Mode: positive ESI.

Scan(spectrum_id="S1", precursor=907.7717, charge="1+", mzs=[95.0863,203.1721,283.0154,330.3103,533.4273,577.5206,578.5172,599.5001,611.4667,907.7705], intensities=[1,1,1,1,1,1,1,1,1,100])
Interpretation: Ion formula probably C57H104NaO6+. Retention 55.6 min.

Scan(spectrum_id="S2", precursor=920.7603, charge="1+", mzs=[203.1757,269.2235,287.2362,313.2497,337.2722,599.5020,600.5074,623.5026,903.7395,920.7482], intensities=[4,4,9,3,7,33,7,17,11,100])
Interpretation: No confident formula. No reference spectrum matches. Retention 55.7 min.

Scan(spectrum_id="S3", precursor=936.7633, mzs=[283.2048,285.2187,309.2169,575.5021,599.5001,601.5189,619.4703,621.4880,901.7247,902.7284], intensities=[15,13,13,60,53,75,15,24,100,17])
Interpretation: Precursor loses H2O + NH3 to 901.7247. No confident formula. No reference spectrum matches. Retention 55.7 min.

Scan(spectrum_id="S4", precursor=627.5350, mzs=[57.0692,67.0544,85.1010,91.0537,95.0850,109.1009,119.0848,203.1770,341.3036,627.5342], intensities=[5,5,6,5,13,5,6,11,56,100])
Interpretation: Ion formula probably C41H71O4+. Retention 55.8 min.

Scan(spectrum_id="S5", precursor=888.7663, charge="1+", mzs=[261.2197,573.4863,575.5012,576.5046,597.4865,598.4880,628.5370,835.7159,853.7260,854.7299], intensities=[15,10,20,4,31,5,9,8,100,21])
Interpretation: Precursor loses H2O + NH3 to 853.7260. Ion C55H102NO7+, likely [M+NH4]+ of C55H98O7; structure open. Likely class: Glycerolipids. Retention 55.8 min.

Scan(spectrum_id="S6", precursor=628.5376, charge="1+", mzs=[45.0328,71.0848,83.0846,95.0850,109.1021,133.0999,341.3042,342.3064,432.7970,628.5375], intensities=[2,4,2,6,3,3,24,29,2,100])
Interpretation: By mass alone: 95.0850 C7H11+, 83.0846 C6H11+, 71.0848 C5H11+. No confident formula. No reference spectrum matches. Retention 56.0 min.

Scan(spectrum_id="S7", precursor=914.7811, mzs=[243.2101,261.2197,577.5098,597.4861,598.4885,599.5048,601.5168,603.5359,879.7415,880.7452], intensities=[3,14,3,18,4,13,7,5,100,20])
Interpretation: Precursor loses H2O + NH3 to 879.7415. Ion formula probably C57H104NO7+. Retention 56.1 min.

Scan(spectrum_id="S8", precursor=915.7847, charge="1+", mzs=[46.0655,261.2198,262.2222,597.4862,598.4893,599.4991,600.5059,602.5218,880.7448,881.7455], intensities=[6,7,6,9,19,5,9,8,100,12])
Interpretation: Precursor loses H2O + NH3 to 880.7448. Composition C57H104NO7+; not identified further. The selected precursor is its M+1 isotope peak. Retention 56.2 min.

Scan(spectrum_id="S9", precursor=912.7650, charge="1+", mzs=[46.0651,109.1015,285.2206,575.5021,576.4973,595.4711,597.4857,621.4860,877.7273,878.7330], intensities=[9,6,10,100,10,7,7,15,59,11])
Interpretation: Precursor loses H2O + NH3 to 877.7273. Ion formula probably C57H102NO7+. Retention 56.3 min.

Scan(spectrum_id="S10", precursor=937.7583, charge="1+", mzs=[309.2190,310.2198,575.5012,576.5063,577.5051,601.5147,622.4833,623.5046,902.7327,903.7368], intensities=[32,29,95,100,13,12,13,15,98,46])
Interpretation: No confident formula. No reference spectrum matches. Retention 56.3 min.

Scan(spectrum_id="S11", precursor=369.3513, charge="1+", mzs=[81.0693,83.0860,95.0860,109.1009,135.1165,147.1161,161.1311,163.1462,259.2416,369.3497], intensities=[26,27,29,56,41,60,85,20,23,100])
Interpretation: [M+H-2H2O]+ of C27H48O2; a weak lead is 5-beta-cholestan-3-beta,6-beta-diol, CC(C)CCCC(C)C1CCC2C3CC(O)C4CC(O)CCC4(C)C3CCC12C or something close to it. Likely class: Steroids and steroid derivatives. Retention 56.4 min.
Structure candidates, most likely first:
  Cholesterol, CC(C)CCCC(C)C1CCC2C3CC=C4CC(O)CCC4(C)C3CCC12C as [M+H-H2O]+ (0.30)
  5-beta-cholestan-3-beta,6-beta-diol, CC(C)CCCC(C)C1CCC2C3CC(O)C4CC(O)CCC4(C)C3CCC12C as [M+H-2H2O]+ (0.05)
  other (0.65)

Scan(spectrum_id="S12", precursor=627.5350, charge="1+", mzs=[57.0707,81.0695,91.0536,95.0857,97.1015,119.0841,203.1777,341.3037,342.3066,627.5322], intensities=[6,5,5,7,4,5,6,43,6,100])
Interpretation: Ion formula probably C41H71O4+. Retention 56.5 min.

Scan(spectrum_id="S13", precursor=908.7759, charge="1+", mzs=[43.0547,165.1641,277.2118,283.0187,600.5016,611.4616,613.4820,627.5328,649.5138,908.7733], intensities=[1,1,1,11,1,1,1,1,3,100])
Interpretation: By mass alone: 165.1641 C12H21+, 43.0547 C3H7+. No confident formula. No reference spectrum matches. Retention 56.5 min.

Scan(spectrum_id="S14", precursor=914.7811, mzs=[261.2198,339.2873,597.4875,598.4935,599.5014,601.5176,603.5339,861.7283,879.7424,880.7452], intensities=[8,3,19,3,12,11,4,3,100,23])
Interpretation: Precursor loses H2O + NH3 to 879.7424. Ion formula probably C57H104NO7+. Retention 56.7 min.

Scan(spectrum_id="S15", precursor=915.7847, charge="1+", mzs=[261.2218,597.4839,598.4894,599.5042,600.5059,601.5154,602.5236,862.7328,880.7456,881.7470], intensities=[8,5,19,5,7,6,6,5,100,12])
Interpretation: Precursor loses H2O + NH3 to 880.7456. Ion formula probably C57H104NO7+. Retention 56.7 min.

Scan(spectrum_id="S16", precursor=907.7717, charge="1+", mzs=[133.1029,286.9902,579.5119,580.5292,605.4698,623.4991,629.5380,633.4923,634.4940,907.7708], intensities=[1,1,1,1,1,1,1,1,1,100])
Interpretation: Composition C57H104NaO6+; not identified further. This ion alone may not settle the call. Retention 56.8 min.

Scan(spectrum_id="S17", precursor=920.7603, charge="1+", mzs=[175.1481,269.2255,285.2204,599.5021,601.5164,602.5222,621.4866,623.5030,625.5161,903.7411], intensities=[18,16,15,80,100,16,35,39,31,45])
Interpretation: No confident formula. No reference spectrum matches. Retention 56.8 min.

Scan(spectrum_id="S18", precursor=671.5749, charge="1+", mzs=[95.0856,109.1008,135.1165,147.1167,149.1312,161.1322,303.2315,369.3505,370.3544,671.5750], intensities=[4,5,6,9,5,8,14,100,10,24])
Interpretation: A weak lead: CE 20:5, C47H74O2, [M+H]+. A better scan would help confirm this. Retention 57.0 min.

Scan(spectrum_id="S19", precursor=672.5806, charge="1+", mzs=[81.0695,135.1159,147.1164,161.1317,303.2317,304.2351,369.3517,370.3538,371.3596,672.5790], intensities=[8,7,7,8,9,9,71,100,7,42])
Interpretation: By mass alone: 161.1317 C12H17+, 147.1164 C11H15+, 81.0695 C6H9+. No confident formula. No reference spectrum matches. Retention 57.1 min.

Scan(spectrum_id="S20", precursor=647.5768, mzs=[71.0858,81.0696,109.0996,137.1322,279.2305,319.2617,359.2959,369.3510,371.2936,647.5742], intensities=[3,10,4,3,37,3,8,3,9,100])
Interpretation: Ion formula probably C45H75O2+. Likely class: Steroids and steroid derivatives. Retention 57.2 min.

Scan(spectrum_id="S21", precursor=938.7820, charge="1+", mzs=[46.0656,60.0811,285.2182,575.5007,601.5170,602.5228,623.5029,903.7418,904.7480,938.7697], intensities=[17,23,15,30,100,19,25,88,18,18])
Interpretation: Precursor loses H2O + NH3 to 903.7418. Ion formula probably C59H104NO7+. Retention 57.2 min.

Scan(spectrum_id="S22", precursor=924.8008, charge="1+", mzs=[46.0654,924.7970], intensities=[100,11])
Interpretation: Ion formula probably C59H106NO6+. Retention 57.3 min.

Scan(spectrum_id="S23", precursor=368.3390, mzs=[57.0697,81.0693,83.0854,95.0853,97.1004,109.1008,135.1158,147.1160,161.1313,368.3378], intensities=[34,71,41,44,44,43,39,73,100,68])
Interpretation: By mass alone: 161.1313 C12H17+, 147.1160 C11H15+, 81.0693 C6H9+. No confident formula. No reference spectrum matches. Retention 57.3 min.

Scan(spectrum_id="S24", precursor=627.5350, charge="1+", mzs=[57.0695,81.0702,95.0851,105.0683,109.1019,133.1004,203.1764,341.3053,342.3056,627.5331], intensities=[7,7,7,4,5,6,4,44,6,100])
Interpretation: Ion formula probably C41H71O4+. Retention 57.4 min.

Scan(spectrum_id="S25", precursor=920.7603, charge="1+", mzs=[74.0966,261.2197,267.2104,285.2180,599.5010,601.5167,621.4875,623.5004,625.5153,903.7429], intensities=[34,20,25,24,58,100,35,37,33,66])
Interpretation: By mass alone: 74.0966 C4H12N+. No confident formula. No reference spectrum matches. Retention 57.5 min.

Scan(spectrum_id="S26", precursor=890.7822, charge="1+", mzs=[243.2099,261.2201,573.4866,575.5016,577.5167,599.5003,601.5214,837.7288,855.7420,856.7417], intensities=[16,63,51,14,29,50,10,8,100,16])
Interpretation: Precursor loses H2O + NH3 to 855.7420. Ion C55H104NO7+, likely [M+NH4]+ of C55H100O7; structure open. Likely class: Glycerolipids. Retention 57.7 min.

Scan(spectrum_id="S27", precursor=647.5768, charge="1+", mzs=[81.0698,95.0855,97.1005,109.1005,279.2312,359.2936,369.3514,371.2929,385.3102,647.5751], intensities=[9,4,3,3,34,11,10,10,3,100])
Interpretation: Ion formula probably C45H75O2+. Likely class: Steroids and steroid derivatives. Retention 57.8 min.

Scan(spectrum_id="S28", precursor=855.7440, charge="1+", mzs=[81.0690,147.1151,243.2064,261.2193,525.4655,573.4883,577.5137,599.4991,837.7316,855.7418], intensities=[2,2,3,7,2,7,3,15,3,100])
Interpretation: Precursor loses H2O to 837.7316. Ion formula probably C55H99O6+. Retention 57.9 min.

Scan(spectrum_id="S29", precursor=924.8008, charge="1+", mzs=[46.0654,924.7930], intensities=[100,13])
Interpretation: Ion formula probably C59H106NO6+. Retention 57.9 min.

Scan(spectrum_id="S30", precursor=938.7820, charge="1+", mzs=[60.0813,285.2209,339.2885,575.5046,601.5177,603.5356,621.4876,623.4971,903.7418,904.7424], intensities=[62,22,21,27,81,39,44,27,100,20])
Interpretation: Precursor loses H2O + NH3 to 903.7418. Ion formula probably C59H104NO7+. Retention 58.0 min.

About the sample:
Sample origin: Homo sapiens
MS platform: 6545 Q-TOF LC/MS
Study: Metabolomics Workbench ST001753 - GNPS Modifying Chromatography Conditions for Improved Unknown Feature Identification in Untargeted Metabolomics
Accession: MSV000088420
